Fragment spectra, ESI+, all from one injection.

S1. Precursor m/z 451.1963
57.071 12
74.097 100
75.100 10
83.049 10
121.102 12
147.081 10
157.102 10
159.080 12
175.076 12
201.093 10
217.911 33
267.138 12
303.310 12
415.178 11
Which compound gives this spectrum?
Tentative composition C23H31O9+. Another ion of the same compound would help confirm this. Much of the strong signal is not assigned to this ion. Observed at 5.7 min.

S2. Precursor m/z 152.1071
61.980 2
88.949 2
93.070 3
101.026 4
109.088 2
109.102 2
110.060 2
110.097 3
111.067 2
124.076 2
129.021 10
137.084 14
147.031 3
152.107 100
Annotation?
C9H14NO+; most likely C9H13NO as [M+H]+. No structure assigned. (p = 0.73). Observed at 5.7 min.
Peak assignments: 152.107: precursor | 137.084: C8H11NO+• | 124.076: C7H10NO+ (loss of C2H4) | 110.097: C7H12N+ (loss of C2H2O) | 110.060: C6H8NO+ (loss of C3H6) | 109.102: C8H13+ (loss of HNCO) | 93.070: C7H9+ (loss of C2H5NO)

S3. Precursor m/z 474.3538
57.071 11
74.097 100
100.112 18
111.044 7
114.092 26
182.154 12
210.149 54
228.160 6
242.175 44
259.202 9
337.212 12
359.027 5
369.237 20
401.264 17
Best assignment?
Tentative composition C24H48N3O6+. This scan alone may not settle the call. (p = 0.69). Observed at 5.7 min.
Peak assignments: 259.202: C13H27N2O3+ | 228.160: C12H22NO3+ | 210.149: C12H20NO2+ | 114.092: C6H12NO+ | 111.044: C6H7O2+ | 100.112: C6H14N+ | 74.097: C4H12N+ | 57.071: C4H9+

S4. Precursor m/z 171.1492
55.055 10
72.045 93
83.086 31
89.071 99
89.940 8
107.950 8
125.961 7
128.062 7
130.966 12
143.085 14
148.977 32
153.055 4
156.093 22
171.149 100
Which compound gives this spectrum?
Tentatively 3-Cyclohexyl-1,1-dimethylurea, CN(C)C(=O)NC1CCCCC1 (C9H18N2O, [M+H]+). (p = 0.55). Observed at 5.7 min.
Peak assignments: 171.149: precursor | 89.071: C3H9N2O+ (loss of C6H10) | 83.086: C6H11+ (loss of C3H8N2O) | 72.045: C3H6NO+ (loss of C6H13N) | 55.055: C4H7+
Structure candidates for C9H18N2O [M+H]+, most likely first: 3-Cyclohexyl-1,1-dimethylurea, CN(C)C(=O)NC1CCCCC1: 0.55 | not listed: 0.45

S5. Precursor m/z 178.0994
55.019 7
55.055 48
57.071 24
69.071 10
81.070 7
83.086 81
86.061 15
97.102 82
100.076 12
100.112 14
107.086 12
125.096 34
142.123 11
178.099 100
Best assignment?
C8H17ClNO+; most likely C8H16ClNO as [M+H]+. No structure assigned. (p = 0.89). Observed at 5.8 min.
Peak assignments: 178.099: precursor | 142.123: C8H16NO+ (loss of HCl) | 100.112: C6H14N+ (loss of C2H3ClO) | 100.076: C5H10NO+ (loss of C3H7Cl) | 97.102: C7H13+ (loss of CH4ClNO) | 86.061: C4H8NO+ (loss of C4H9Cl) | 83.086: C6H11+ (loss of C2H6ClNO) | 81.070: C6H9+ (loss of C2H8ClNO) | 69.071: C5H9+ | 57.071: C4H9+ | 55.055: C4H7+ | 55.019: C3H3O+
Structure candidates for C8H16ClNO [M+H]+, most likely first: 8-chlorooctanamide, NC(=O)CCCCCCCCl: 0.34 | 3-chlorooctanamide, CCCCCC(Cl)CC(N)=O: 0.06 | not listed: 0.60

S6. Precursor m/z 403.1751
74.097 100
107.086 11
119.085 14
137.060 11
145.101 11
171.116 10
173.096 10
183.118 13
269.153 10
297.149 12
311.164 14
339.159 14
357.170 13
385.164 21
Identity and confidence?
The ion is C22H27O7+. Observed at 5.9 min.

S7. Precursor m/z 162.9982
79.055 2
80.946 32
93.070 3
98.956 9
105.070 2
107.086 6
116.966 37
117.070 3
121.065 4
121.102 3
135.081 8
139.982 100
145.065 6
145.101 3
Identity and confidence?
Reads as inorganic or metal-containing ion. This scan alone may not settle the call. (p = 0.78). Observed at 5.9 min.

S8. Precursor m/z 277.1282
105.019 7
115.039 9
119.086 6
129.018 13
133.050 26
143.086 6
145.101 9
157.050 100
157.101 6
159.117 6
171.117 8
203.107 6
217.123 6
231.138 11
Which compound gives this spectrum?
Tentatively Triethyl citrate, CCOC(=O)CC(O)(CC(=O)OCC)C(=O)OCC (C12H20O7, [M+H]+). (p = 0.62). Observed at 6.0 min.
Peak assignments: 157.050: C7H9O4+ | 145.101: C11H13+ | 143.086: C11H11+ | 133.050: C5H9O4+ | 129.018: C5H5O4+ | 119.086: C9H11+ | 115.039: C5H7O3+ | 105.019: C3H5O4+
Structure candidates for C12H20O7 [M+H]+, most likely first: Triethyl citrate, CCOC(=O)CC(O)(CC(=O)OCC)C(=O)OCC: 0.62 | not listed: 0.38

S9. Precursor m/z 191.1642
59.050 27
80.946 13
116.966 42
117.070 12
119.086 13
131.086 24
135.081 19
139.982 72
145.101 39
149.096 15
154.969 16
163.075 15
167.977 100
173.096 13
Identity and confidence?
C10H23O3+; most likely C10H22O3 as [M+H]+. No structure assigned. Much of the strong signal is not assigned to this ion. Observed at 6.0 min.

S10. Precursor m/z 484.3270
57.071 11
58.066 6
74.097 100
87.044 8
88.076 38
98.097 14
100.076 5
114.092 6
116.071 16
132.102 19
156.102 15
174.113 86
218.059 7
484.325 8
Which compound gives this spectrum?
Tentative composition C26H46NO7+. (p = 0.85). Observed at 6.0 min.
Peak assignments: 484.325: precursor | 174.113: C8H16NO3+ | 156.102: C8H14NO2+ | 132.102: C6H14NO2+ | 116.071: C5H10NO2+ | 114.092: C6H12NO+ | 100.076: C5H10NO+ | 98.097: C6H12N+ | 88.076: C4H10NO+ | 87.044: C4H7O2+ | 74.097: C4H12N+ | 58.066: C3H8N+ | 57.071: C4H9+

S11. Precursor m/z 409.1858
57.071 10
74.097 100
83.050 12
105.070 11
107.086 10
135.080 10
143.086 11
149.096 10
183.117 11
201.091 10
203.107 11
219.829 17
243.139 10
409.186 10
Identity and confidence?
Tentative composition C21H29O8+. Much of the strong signal is not assigned to this ion. Observed at 6.1 min.

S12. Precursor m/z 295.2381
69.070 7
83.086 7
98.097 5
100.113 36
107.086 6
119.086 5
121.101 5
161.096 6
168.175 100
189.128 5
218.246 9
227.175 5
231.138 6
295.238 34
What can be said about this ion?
C17H31N2O2+; most likely C17H30N2O2 as [M+H]+. No structure assigned. (p = 0.70). Observed at 6.1 min.
Peak assignments: 295.238: precursor | 227.175: C12H23N2O2+ (loss of C5H8) | 168.175: C11H22N+ | 161.096: C11H13O+ | 121.101: C9H13+ | 119.086: C9H11+ | 107.086: C8H11+ | 100.113: C6H14N+ | 98.097: C6H12N+ | 83.086: C6H11+ | 69.070: C5H9+

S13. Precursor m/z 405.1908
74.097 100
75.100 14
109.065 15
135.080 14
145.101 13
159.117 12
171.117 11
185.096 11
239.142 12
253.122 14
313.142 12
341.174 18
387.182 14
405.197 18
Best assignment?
The ion is C22H29O7+. (p = 0.97). Observed at 6.1 min.
Peak assignments: 405.197: precursor | 387.182: C22H27O6+ (loss of H2O) | 185.096: C13H13O+ | 171.117: C13H15+ | 159.117: C12H15+ | 145.101: C11H13+ | 135.080: C9H11O+ | 109.065: C7H9O+

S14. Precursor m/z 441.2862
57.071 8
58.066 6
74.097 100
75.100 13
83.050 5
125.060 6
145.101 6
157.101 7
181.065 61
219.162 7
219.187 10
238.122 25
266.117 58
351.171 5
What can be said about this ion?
Ranked ion formulas (unconfirmed): C25H37N4O3+ 0.38. By mass alone: 145.101 C11H13+, 125.060 C7H9O2+, 83.050 C5H7O+, 74.097 C4H12N+, 58.066 C3H8N+. Observed at 6.1 min.

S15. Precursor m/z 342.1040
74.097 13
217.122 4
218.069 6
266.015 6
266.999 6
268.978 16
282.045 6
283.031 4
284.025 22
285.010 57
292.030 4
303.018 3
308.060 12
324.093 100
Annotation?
Neutral losses: H2O to 324.093. By mass alone: 74.097 C4H12N+. Observed at 6.1 min.

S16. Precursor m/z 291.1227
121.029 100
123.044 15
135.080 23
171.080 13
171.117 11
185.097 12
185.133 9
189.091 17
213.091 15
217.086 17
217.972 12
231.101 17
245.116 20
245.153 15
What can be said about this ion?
C16H19O5+; most likely C16H18O5 as [M+H]+. No structure assigned. (p = 0.83). Observed at 6.2 min.
Peak assignments: 231.101: C14H15O3+ (loss of C2H4O2) | 217.086: C13H13O3+ (loss of C3H6O2) | 213.091: C14H13O2+ (loss of C2H6O3) | 189.091: C12H13O2+ | 185.133: C14H17+ | 185.097: C13H13O+ | 171.117: C13H15+ | 171.080: C12H11O+ | 135.080: C9H11O+ | 123.044: C7H7O2+ | 121.029: C7H5O2+

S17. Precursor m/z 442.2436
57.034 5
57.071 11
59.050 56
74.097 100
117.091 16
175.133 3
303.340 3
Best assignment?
Tentative composition C22H36NO8+. The call may need more than this one scan. (p = 0.55). Observed at 6.2 min.
Peak assignments: 117.091: C6H13O2+ | 59.050: C3H7O+ | 57.071: C4H9+ | 57.034: C3H5O+

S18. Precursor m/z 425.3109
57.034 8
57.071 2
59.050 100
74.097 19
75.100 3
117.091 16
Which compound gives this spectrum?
Tentatively CC(O)COCC(C)OCC(C)OCC(C)OCC(C)OCC(C)OCC(C)O or a related isomer (C21H44O8, [M+H]+). (p = 0.52). Observed at 6.2 min.
Peak assignments: 117.091: C6H13O2+ | 59.050: C3H7O+ | 57.034: C3H5O+
Structure candidates for C21H44O8 [M+H]+, most likely first: PPG (7), CC(O)COC(C)COC(C)COC(C)COC(C)COC(C)COC(C)CO: 0.30 | CC(O)COCC(C)OCC(C)OCC(C)OCC(C)OCC(C)OCC(C)O: 0.04 | not listed: 0.66

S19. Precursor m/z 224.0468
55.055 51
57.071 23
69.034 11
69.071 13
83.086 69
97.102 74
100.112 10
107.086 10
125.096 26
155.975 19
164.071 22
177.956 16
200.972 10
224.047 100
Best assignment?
Tentative composition C8H17BrNO+. The selected precursor is its M+2 isotope peak. (p = 0.54). Observed at 6.2 min.

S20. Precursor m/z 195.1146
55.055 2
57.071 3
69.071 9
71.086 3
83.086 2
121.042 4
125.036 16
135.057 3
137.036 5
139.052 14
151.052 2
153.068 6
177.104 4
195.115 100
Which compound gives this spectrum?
Tentatively Octylphosphonic acid, CCCCCCCCP(=O)(O)O or a related isomer (C8H19O3P, [M+H]+). Class: Organic phosphonic acids and derivatives. (p = 0.51). Observed at 6.3 min.
Peak assignments: 195.115: precursor | 153.068: C5H14O3P+ (loss of C3H6) | 151.052: C5H12O3P+ (loss of C3H8) | 139.052: C4H12O3P+ (loss of C4H8) | 137.036: C4H10O3P+ (loss of C4H10) | 125.036: C3H10O3P+ (loss of C5H10) | 83.086: C6H11+ | 71.086: C5H11+ | 69.071: C5H9+ | 57.071: C4H9+ | 55.055: C4H7+
Structure candidates for C8H19O3P [M+H]+, most likely first: Octylphosphonic acid, CCCCCCCCP(=O)(O)O: 0.28 | not listed: 0.72

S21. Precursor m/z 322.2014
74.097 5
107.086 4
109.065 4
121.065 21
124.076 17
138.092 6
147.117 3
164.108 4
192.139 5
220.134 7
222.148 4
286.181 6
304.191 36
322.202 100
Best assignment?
The ion is C18H28NO4+. (p = 0.99). Observed at 6.3 min.
Peak assignments: 322.202: precursor | 286.181: C18H24NO2+ (loss of 2 H2O) | 220.134: C13H18NO2+ | 192.139: C12H18NO+ | 164.108: C10H14NO+ | 147.117: C11H15+ | 138.092: C8H12NO+ | 124.076: C7H10NO+ | 121.065: C8H9O+ | 109.065: C7H9O+ | 107.086: C8H11+ | 74.097: C4H12N+

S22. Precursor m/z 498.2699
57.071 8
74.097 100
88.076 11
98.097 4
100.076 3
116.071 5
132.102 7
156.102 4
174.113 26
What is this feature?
Ranked ion formulas (unconfirmed): C25H40NO9+ 0.86. If C25H40NO9+: assigned ions: 174.113 C8H16NO3+, 156.102 C8H14NO2+, 57.071 C4H9+. Observed at 6.3 min.

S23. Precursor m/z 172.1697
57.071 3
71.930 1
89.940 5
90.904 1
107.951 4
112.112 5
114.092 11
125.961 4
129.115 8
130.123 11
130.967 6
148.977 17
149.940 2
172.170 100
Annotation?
The ion is C10H22NO+. (p = 0.98). Observed at 6.3 min.
Peak assignments: 172.170: precursor | 130.123: C7H16NO+ (loss of C3H6) | 114.092: C6H12NO+ (loss of C4H10) | 112.112: C7H14N+ (loss of C3H8O) | 57.071: C4H9+

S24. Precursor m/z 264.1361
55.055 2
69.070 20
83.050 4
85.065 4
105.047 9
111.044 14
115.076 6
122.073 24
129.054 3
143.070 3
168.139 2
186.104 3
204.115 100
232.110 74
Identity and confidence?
Tentative composition C12H23ClNO3+. (p = 0.60). Observed at 6.3 min.
Peak assignments: 232.110: C11H19ClNO2+ (loss of CH4O) | 204.115: C10H19ClNO+ (loss of C2H4O2) | 122.073: C5H13ClN+ | 115.076: C6H11O2+ | 111.044: C6H7O2+ | 105.047: C5H10Cl+ | 85.065: C5H9O+ | 69.070: C5H9+

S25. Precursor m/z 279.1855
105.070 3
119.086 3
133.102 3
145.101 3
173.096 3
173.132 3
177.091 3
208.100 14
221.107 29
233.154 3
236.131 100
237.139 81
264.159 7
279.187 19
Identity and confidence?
C19H23N2+; most likely C19H22N2 as [M+H]+. No structure assigned. (p = 0.88). Observed at 6.4 min.
Peak assignments: 279.187: precursor | 237.139: C16H17N2+ (loss of C3H6) | 236.131: C16H16N2+• | 221.107: C15H13N2+ (loss of C4H10) | 208.100: C14H12N2+•
Structure candidates for C19H22N2 [M+H]+, most likely first: CCN(c1ccc(-c2cc3ccccc3[nH]2)cc1)C(C)C (in silico): 0.10 | not listed: 0.90

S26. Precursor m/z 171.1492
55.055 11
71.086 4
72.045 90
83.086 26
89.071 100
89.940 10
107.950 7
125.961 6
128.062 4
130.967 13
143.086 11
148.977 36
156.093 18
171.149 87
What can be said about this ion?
Tentatively 3-Cyclohexyl-1,1-dimethylurea, CN(C)C(=O)NC1CCCCC1 (C9H18N2O, [M+H]+). (p = 0.55). Observed at 6.4 min.
Peak assignments: 171.149: precursor | 89.071: C3H9N2O+ (loss of C6H10) | 83.086: C6H11+ (loss of C3H8N2O) | 72.045: C3H6NO+ (loss of C6H13N) | 55.055: C4H7+
Structure candidates for C9H18N2O [M+H]+, most likely first: 3-Cyclohexyl-1,1-dimethylurea, CN(C)C(=O)NC1CCCCC1: 0.55 | not listed: 0.45

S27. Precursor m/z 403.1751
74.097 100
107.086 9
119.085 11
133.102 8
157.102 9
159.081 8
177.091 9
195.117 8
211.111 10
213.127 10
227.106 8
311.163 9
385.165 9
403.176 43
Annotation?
The ion is C22H27O7+. Much of the strong signal is not assigned to this ion. Observed at 6.4 min.

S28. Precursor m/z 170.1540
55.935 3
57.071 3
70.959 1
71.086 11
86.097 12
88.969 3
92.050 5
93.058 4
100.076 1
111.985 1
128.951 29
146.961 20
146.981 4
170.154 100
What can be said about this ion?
Tentative composition C10H20NO+. Possibly formed in the source. Observed at 6.4 min.

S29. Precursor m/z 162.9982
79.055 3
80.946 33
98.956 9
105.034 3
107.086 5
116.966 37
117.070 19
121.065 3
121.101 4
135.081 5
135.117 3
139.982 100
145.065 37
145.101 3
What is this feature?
Reads as inorganic or metal-containing ion. (p = 0.80). Observed at 6.4 min.

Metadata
Source given for the study: environmental samples
MS platform: Q Exactive HF
Preparation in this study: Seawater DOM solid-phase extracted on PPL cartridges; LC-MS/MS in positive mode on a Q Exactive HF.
Setting: incubation experiment E1
Material: seawater dissolved organic matter
Extract: PPL solid-phase extraction
Method: LC-MS/MS positive mode, Q Exactive HF
Project: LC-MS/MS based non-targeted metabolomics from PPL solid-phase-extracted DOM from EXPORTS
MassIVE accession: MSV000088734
